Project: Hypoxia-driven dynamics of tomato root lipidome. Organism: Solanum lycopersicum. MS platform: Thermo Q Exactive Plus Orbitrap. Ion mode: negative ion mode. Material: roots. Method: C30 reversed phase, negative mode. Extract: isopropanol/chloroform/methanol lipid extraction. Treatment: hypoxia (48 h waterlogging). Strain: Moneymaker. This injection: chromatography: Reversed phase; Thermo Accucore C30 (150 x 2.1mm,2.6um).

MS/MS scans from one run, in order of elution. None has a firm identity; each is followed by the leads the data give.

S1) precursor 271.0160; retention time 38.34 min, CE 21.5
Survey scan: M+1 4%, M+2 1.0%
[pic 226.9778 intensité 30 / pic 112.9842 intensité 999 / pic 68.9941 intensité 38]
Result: Reads as inorganic or metal-containing ion.

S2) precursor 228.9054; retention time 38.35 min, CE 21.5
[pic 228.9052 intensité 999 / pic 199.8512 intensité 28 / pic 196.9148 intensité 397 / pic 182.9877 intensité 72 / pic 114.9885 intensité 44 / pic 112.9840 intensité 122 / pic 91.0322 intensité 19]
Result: Reads as inorganic or metal-containing ion.

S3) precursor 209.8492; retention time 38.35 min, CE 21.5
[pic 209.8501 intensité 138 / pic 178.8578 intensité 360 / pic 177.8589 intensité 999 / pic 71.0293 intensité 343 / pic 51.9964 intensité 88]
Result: Reads as inorganic or metal-containing ion.

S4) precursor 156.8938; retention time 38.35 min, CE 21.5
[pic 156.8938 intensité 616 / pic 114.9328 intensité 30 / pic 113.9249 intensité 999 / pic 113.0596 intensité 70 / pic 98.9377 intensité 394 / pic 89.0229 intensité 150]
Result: Reads as inorganic or metal-containing ion. The spectrum may be mixed.

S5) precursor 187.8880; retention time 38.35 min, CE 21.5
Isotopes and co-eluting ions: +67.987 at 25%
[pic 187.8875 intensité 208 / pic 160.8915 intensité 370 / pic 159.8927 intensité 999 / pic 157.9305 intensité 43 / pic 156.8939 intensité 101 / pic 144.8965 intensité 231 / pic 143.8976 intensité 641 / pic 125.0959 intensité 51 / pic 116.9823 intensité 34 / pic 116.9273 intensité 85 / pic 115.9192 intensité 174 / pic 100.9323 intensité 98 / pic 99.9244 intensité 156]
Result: Reads as inorganic or metal-containing ion.

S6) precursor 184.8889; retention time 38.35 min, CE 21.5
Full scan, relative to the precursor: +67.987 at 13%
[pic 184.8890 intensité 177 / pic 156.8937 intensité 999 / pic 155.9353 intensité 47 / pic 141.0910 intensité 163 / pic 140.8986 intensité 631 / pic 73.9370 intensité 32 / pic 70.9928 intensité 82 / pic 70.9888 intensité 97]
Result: Mass differences fit CO to 156.8937, CO2 to 140.8986.

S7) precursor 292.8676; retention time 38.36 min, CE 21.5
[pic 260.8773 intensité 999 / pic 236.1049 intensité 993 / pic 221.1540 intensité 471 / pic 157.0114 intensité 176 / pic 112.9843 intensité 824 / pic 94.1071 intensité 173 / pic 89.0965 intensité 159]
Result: Reads as inorganic or metal-containing ion. This scan alone may not settle the call. The spectrum may be mixed.

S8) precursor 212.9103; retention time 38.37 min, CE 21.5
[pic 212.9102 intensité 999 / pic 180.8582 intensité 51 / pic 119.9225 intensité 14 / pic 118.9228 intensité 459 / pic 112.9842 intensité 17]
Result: Reads as inorganic or metal-containing ion.

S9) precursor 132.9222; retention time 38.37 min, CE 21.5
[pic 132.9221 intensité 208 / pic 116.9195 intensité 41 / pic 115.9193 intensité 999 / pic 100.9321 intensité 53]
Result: Reads as inorganic or metal-containing ion. This scan alone may not settle the call.

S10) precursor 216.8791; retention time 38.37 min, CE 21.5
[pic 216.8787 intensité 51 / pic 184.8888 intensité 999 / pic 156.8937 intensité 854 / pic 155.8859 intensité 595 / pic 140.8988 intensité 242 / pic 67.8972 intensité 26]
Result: Reads as inorganic or metal-containing ion.

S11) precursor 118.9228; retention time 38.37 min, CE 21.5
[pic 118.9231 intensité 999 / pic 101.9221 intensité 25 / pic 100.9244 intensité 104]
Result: Reads as inorganic or metal-containing ion. This scan alone may not settle the call.

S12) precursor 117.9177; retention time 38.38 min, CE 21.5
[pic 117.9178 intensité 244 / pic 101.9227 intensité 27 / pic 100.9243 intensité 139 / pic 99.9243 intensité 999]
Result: Reads as inorganic or metal-containing ion. This scan alone may not settle the call. The spectrum may be mixed.

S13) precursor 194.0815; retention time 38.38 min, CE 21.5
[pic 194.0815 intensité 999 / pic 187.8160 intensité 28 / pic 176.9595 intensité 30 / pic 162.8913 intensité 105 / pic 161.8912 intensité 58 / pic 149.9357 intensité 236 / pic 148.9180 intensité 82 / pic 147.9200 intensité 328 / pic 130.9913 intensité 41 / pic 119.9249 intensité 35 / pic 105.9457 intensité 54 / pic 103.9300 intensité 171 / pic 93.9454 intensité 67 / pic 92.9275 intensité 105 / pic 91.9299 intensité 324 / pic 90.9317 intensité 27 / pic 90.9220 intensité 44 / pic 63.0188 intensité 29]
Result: Reads as inorganic or metal-containing ion. The spectrum may be mixed.

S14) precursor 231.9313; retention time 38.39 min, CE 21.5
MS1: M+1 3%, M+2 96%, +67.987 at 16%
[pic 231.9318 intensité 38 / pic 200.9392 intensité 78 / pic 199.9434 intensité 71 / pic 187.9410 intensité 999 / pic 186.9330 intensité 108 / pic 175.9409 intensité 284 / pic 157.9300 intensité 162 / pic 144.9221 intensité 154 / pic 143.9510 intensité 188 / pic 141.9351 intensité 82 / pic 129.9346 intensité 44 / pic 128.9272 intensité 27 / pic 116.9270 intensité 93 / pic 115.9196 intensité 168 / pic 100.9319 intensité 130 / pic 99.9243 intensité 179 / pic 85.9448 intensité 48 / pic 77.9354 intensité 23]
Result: Reads as inorganic or metal-containing ion.

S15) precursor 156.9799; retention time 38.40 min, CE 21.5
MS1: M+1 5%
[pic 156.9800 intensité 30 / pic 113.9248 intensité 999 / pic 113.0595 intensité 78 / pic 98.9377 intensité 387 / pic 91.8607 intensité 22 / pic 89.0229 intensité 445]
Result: Reads as inorganic or metal-containing ion.

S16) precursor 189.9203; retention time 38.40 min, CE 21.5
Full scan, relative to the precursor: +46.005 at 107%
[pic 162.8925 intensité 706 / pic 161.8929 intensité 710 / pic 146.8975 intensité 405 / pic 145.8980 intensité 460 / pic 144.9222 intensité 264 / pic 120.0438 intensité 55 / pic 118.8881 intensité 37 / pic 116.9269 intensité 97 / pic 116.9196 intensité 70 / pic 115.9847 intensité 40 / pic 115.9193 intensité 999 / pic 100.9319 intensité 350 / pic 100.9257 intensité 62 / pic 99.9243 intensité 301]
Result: Reads as inorganic or metal-containing ion.

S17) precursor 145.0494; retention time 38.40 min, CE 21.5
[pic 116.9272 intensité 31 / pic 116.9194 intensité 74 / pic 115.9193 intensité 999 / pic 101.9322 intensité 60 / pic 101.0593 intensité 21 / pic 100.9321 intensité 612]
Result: Reads as inorganic or metal-containing ion. The spectrum may be mixed.

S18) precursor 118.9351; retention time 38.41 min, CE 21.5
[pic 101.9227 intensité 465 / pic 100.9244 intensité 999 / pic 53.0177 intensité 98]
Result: Reads as inorganic or metal-containing ion. This scan alone may not settle the call. The spectrum may be mixed.

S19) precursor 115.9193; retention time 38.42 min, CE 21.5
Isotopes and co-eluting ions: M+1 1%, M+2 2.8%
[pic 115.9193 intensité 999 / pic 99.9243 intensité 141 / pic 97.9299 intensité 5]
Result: Reads as inorganic or metal-containing ion. This scan alone may not settle the call.
